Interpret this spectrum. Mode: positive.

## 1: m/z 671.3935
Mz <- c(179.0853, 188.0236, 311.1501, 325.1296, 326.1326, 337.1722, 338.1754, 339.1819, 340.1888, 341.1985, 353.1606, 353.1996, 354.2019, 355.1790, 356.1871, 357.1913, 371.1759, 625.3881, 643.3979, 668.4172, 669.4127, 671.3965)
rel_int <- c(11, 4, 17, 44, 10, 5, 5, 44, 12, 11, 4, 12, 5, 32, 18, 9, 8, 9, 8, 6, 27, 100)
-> Neutral losses: CO to 643.3979, CH2O2 to 625.3881. No confident formula. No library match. It comes off at 7.8 min.

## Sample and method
Organism: Lobophytum sp.
Acquired on: maXis
Material: soft coral extract
Study: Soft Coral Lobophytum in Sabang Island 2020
